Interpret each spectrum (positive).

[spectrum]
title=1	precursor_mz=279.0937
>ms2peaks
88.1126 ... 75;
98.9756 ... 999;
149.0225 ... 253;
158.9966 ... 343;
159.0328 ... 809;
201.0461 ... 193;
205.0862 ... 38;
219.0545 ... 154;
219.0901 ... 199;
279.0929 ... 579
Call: Likely metal adduct ion. Estimated probability 0.62. Eluted at 2.8 min.

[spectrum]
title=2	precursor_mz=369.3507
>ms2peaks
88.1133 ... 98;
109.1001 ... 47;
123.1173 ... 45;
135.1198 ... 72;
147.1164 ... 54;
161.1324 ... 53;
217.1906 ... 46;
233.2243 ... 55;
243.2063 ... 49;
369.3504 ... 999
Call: Best ion formula, uncertain: C27H45+. Eluted at 2.8 min.

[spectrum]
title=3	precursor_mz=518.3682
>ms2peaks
159.0637 ... 719;
265.2496 ... 78;
381.2999 ... 999 C23H41O4+;
441.3206 ... 369 C25H45O6+ (C2H7NO2 lost);
459.2472 ... 32;
501.3460 ... 135 C27H49O8+ (NH3 lost);
518.3691 ... 759 precursor
Call: Tentatively 2,3-diacetyloxypropyl 12-acetyloxyoctadecanoate, CCCCCCC(CCCCCCCCCCC(=O)OCC(COC(C)=O)OC(C)=O)OC(C)=O or a related isomer (C27H48O8, [M+NH4]+). Estimated probability 0.52. Eluted at 2.9 min.
Candidates for C27H48O8 [M+NH4]+, with the chance of each: 2,3-diacetyloxypropyl 12-acetyloxyoctadecanoate, CCCCCCC(CCCCCCCCCCC(=O)OCC(COC(C)=O)OC(C)=O)OC(C)=O (39%); 1,3-diacetyloxypropan-2-yl 12-acetyloxyoctadecanoate, CCCCCCC(CCCCCCCCCCC(=O)OC(COC(C)=O)COC(C)=O)OC(C)=O (7%); 2,3-diacetyloxypropyl 10-acetyloxyoctadecanoate, CCCCCCCCC(CCCCCCCCC(=O)OCC(COC(C)=O)OC(C)=O)OC(C)=O (4%); something else (50%)

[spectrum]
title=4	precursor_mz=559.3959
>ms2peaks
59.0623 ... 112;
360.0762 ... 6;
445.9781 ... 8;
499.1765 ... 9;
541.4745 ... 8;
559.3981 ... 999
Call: The ion is C29H55N2O8+. This ion alone may not settle the call. Eluted at 2.9 min.

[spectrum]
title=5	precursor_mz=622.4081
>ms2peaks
124.9974 ... 7;
184.0727 ... 227 C5H15NO4P+;
506.2882 ... 12 C24H45NO8P+;
562.2345 ... 9;
562.3261 ... 14;
605.4413 ... 6;
622.4069 ... 999 precursor
Call: Likely the lipid PC 23:1;O (C31H60NO9P, [M+H]+). Estimated probability 0.81. Eluted at 2.9 min.

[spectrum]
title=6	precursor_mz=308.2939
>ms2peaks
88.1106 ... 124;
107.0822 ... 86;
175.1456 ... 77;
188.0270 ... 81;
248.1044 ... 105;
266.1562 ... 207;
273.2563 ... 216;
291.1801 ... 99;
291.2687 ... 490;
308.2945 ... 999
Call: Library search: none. No formula scored well. Precursor loses H2O + NH3 to 273.2563. Eluted at 2.9 min.

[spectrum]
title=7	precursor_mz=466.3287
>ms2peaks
294.3140 ... 298 C20H40N+;
312.3266 ... 92 C20H42NO+;
361.9722 ... 41;
365.2263 ... 19;
379.2323 ... 19;
406.0346 ... 22;
431.3159 ... 17;
448.3172 ... 157 C23H47NO5P+ (H2O lost);
449.3931 ... 32;
466.3302 ... 999 precursor
Call: C23H49NO6P+; most likely C23H48NO6P as [M+H]+. No structure assigned. Class: Glycerophospholipids. Estimated probability 0.92. Eluted at 2.9 min.

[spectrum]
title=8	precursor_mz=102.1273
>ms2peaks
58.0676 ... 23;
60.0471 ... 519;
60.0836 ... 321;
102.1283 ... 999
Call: Best ion formula, uncertain: C6H16N+. Eluted at 2.9 min.

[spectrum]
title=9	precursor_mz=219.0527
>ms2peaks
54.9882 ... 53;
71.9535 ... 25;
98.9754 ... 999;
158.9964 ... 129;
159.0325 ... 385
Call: Likely metal adduct ion. Estimated probability 0.60. Eluted at 2.9 min.

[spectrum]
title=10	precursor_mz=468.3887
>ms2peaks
89.0597 ... 56;
133.0854 ... 88;
177.1128 ... 62;
195.1203 ... 19;
221.1404 ... 10;
283.1761 ... 484 C12H27O7+;
433.3674 ... 20;
451.3627 ... 160 C24H51O7+ (NH3 lost);
468.3902 ... 999 precursor
Call: Tentatively Hexaethylene glycol monododecyl ether, CCCCCCCCCCCCOCCOCCOCCOCCOCCOCCO or a related isomer (C24H50O7, [M+NH4]+). Class: Organooxygen compounds. Estimated probability 0.51. Eluted at 3.0 min.
Candidates for C24H50O7 [M+NH4]+, with the chance of each: Hexaethylene glycol monododecyl ether, CCCCCCCCCCCCOCCOCCOCCOCCOCCOCCO (27%); CCCCCCCCCCC(C)OCCOCCOCCOCCOCCOCCO (in silico) (4%); CCCCCCCC(CCCC)OCCOCCOCCOCCOCCOCCO (3%); something else (66%)

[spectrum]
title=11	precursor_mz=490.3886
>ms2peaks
55.0589 ... 18;
83.0865 ... 41 C6H11+;
88.1120 ... 36 C5H14N+;
100.1124 ... 508 C6H14N+;
149.0250 ... 18;
279.1596 ... 18;
391.2825 ... 48 C24H39O4+ (C6H13N lost);
430.2598 ... 31;
455.3268 ... 17;
490.3898 ... 999 precursor
Call: C30H52NO4+; most likely C30H51NO4 as [M+H]+. No structure assigned. Estimated probability 0.86. Eluted at 3.0 min.

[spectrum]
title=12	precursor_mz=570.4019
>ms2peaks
377.3415 ... 999 C25H45O2+;
401.3421 ... 63 C27H45O2+;
442.3456 ... 34;
499.3460 ... 25;
499.4461 ... 27;
517.3513 ... 157 C31H49O6+ (2 H2O + NH3 lost);
535.4795 ... 41;
553.3741 ... 95 C31H53O8+ (NH3 lost);
553.4246 ... 41;
570.4011 ... 576 precursor
Call: Tentatively CCCCCCCCCCCCCCCCCCCc1cc(O)cc(OC2OC(C(=O)O)C(O)C(O)C2O)c1 or a related isomer (C31H52O8, [M+NH4]+). Estimated probability 0.69. Eluted at 3.0 min.
Candidates for C31H52O8 [M+NH4]+, with the chance of each: CCCCCCCCCCCCCCCCCCCc1cc(O)cc(OC2OC(C(=O)O)C(O)C(O)C2O)c1 (69%); something else (31%)

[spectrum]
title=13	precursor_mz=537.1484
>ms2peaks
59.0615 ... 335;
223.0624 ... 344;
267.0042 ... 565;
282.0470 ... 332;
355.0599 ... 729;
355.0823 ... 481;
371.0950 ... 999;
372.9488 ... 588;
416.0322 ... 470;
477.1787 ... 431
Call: Likely siloxane background ion. A better scan would help confirm this. Estimated probability 0.81. Eluted at 3.0 min.

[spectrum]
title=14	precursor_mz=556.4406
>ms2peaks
133.0845 ... 57;
177.1129 ... 43 C8H17O4+;
355.0717 ... 31;
357.0651 ... 73;
371.1014 ... 46;
371.2278 ... 274 C16H35O9+;
372.1020 ... 36;
373.0996 ... 131;
539.4125 ... 42 C28H59O9+ (NH3 lost);
556.4403 ... 999 precursor
Call: C28H62NO9+; most likely C28H58O9 as [M+NH4]+. No structure assigned. Class: Organooxygen compounds. Estimated probability 0.83. Eluted at 3.0 min.
Candidates for C28H58O9 [M+NH4]+, with the chance of each: Octaethylene glycol monododecyl ether, CCCCCCCCCCCCOCCOCCOCCOCCOCCOCCOCCOCCO (44%); CCCCCCCCCCC(C)OCCOCCOCCOCCOCCOCCOCCOCCO (in silico) (5%); CC(C)CC(C)CC(CC(C)C)OCCOCCOCCOCCOCCOCCOCCOCCO (3%); something else (48%)

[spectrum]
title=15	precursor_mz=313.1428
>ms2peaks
65.0404 ... 21;
91.0548 ... 732 C7H7+;
121.0303 ... 40;
149.0229 ... 999 C8H5O3+;
205.0854 ... 288 C12H13O3+;
239.0686 ... 43 C15H11O3+ (C4H10O lost);
295.2065 ... 21;
296.1947 ... 46;
313.1448 ... 473 precursor
Call: Likely Benzyl butyl phthalate, CCCCOC(=O)c1ccccc1C(=O)OCc1ccccc1 or a close isomer (C19H20O4, [M+H]+). Estimated probability 0.81. Eluted at 3.1 min.
Candidates for C19H20O4 [M+H]+, with the chance of each: Benzyl butyl phthalate, CCCCOC(=O)c1ccccc1C(=O)OCc1ccccc1 (45%); something else (55%)

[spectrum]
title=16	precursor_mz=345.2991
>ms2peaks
57.0726 ... 53;
71.0864 ... 48 C5H11+;
181.0136 ... 55;
253.2526 ... 218 C17H33O+ (C3H8O3 lost);
262.9802 ... 50;
271.2649 ... 68 C17H35O2+ (C3H6O2 lost);
327.2905 ... 999 C20H39O3+ (H2O lost);
328.0152 ... 55;
328.0804 ... 271;
345.3018 ... 382 precursor
Call: A weak lead: MG 17:0, C20H40O4, [M+H]+. Estimated probability 0.61. Eluted at 3.1 min.

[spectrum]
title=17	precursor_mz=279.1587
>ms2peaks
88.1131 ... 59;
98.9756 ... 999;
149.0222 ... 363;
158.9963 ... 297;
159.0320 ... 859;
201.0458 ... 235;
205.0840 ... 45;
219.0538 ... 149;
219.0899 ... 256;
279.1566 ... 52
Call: Probably not a sample metabolite as such: calcium adduct ion, CaC10H27N2O4+. Estimated probability 0.73. Eluted at 3.1 min.

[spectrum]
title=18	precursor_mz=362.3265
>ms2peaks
57.0722 ... 37;
71.0867 ... 34;
85.1012 ... 26;
95.0856 ... 44 C7H11+;
109.1013 ... 25;
253.2532 ... 245 C17H33O+;
271.2638 ... 57 C17H35O2+ (C3H9NO2 lost);
327.2902 ... 999 C20H39O3+ (H2O + NH3 lost);
345.3008 ... 559 C20H41O4+ (NH3 lost);
362.3272 ... 153 precursor
Call: Likely the lipid MG 17:0 (C20H40O4, [M+NH4]+). Estimated probability 0.83. Eluted at 3.1 min.

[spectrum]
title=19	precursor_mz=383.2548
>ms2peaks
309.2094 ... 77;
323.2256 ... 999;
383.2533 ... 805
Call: Best ion formula, uncertain: C20H40KO4+. This ion alone may not settle the call. Eluted at 3.1 min.

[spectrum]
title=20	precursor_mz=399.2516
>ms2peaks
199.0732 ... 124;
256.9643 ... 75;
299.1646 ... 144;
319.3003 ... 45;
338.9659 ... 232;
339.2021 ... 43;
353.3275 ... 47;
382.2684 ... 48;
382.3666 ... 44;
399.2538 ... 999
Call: The ion is C18H40O7P+. Eluted at 3.1 min.

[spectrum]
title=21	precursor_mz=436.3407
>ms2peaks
113.1305 ... 40;
127.0111 ... 67;
149.0223 ... 652 C8H5O3+;
151.1111 ... 41 C10H15O+;
167.0326 ... 170 C8H7O4+;
279.1620 ... 176;
391.2831 ... 789 C24H39O4+ (C2H7N lost);
401.3486 ... 57;
419.3470 ... 96;
436.3415 ... 999 precursor
Call: Best ion formula, uncertain: C26H46NO4+. A better scan would help confirm this. Estimated probability 0.65. Eluted at 3.1 min.
Candidates for C26H42O4 [M+NH4]+, with the chance of each: Diisononyl phthalate, CC(C)CCCCCCOC(=O)c1ccccc1C(=O)OCCCCCCC(C)C (14%); Dinonyl phthalate, CCCCCCCCCOC(=O)c1ccccc1C(=O)OCCCCCCCCC (3%); Octyl decyl phthalate, CCCCCCCCCCOC(=O)c1ccccc1C(=O)OCCCCCCCC (3%); something else (80%)

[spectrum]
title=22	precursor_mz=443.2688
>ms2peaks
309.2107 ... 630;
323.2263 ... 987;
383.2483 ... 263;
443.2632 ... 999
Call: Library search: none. Formula candidates: C20H45O6P2+ (score 0.16, explains 95%). Precursor loses C2H4O2 to 383.2483. Eluted at 3.1 min.

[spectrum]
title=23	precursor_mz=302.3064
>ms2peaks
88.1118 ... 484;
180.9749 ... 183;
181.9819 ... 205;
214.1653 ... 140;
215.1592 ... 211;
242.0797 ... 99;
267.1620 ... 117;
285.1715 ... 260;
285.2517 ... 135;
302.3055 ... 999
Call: The ion is C18H40NO2+. Eluted at 3.2 min.

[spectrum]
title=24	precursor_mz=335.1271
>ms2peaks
82.0786 ... 7;
88.1118 ... 10;
95.0897 ... 8;
101.0611 ... 11;
135.1152 ... 6;
149.0228 ... 152 C8H5O3+;
300.2803 ... 14;
318.2767 ... 15;
318.2932 ... 37;
335.1248 ... 999 precursor
Call: Best ion formula, uncertain: C19H20NaO4+. A better scan would help confirm this. Estimated probability 0.77. Eluted at 3.2 min.

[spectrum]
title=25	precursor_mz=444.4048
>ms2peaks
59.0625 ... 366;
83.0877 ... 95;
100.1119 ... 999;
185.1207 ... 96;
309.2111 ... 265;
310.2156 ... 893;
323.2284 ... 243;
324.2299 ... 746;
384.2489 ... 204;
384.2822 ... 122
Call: Best ion formula, uncertain: C26H54NO4+. This spectrum alone may not be enough to confirm it. Eluted at 3.2 min.

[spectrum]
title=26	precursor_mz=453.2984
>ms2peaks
165.0295 ... 26;
239.1437 ... 51 C17H19O+;
271.2620 ... 41 C17H35O2+;
327.2891 ... 999 C20H39O3+;
368.2867 ... 23;
435.2852 ... 317 C22H44O6P+ (H2O lost);
453.3023 ... 205 precursor
Call: C22H46O7P+; most likely C22H45O7P as [M+H]+. No structure assigned. Estimated probability 0.82. Eluted at 3.2 min.
Candidates for C22H45O7P [M+H]+, with the chance of each: CCCCCCCCCCCCCCCCC(=O)OCC(O)COP(=O)(OC)OC (in silico) (15%); something else (85%)

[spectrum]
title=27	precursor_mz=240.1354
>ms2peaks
84.0855 ... 57;
85.0400 ... 297 C3H5N2O+;
127.0857 ... 500 C6H11N2O+;
153.1057 ... 39;
156.0440 ... 52;
180.9758 ... 35;
180.9852 ... 41;
195.1245 ... 35;
198.0858 ... 115 C8H12N3O3+ (C3H6 lost);
240.1338 ... 999 precursor
Call: Best ion formula, uncertain: C11H18N3O3+. Estimated probability 0.59. Eluted at 3.2 min.

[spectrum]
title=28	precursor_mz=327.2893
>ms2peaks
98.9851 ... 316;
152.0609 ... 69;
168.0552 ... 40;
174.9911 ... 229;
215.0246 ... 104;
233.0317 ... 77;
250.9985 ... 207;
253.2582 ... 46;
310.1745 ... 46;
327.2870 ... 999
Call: Best ion formula, uncertain: C20H39O3+. This ion alone may not settle the call. Eluted at 3.2 min.

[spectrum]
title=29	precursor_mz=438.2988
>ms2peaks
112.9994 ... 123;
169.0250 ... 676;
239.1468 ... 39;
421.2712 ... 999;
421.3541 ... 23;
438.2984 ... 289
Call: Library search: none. Formula candidates: C21H45NO6P+ (score 0.52, explains 86%). Assuming C21H45NO6P+: fragments: 421.2712 C21H42O6P+, 169.0250 C4H10O5P+, 112.9994 CH6O4P+. Precursor loses NH3 to 421.2712. Eluted at 3.2 min.

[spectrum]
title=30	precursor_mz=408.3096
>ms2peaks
71.0877 ... 31;
149.0229 ... 999 C8H5O3+;
167.0331 ... 152 C8H7O4+;
221.1745 ... 152 C11H25O4+;
250.1770 ... 185;
266.1724 ... 59;
279.1593 ... 106 C16H23O4+;
362.3028 ... 55 C23H40NO2+ (CH2O2 lost);
391.2856 ... 626 C24H39O4+ (NH3 lost);
408.3101 ... 189 precursor
Call: C24H42NO4+; most likely C24H38O4 as [M+NH4]+. No structure assigned. Class: Benzene and substituted derivatives. Estimated probability 0.87. Eluted at 3.3 min.
Candidates for C24H38O4 [M+NH4]+, with the chance of each: Bis(2-ethylhexyl) terephthalate, CCCCC(CC)COC(=O)c1ccc(C(=O)OCC(CC)CCCC)cc1 (30%); bis(2-ethylhexyl) benzene-1,3-dicarboxylate, CCCCC(CC)COC(=O)c1cccc(C(=O)OCC(CC)CCCC)c1 (9%); dioctyl benzene-1,4-dicarboxylate, CCCCCCCCOC(=O)c1ccc(C(=O)OCCCCCCCC)cc1 (6%); bis(6-methylheptyl) benzene-1,3-dicarboxylate, CC(C)CCCCCOC(=O)c1cccc(C(=O)OCCCCCC(C)C)c1 (4%); dioctyl benzene-1,3-dicarboxylate, CCCCCCCCOC(=O)c1cccc(C(=O)OCCCCCCCC)c1 (4%); something else (47%)

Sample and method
Source: Rattus norvegicus
Method: RP LC-QTOF
Material: plasma
Title: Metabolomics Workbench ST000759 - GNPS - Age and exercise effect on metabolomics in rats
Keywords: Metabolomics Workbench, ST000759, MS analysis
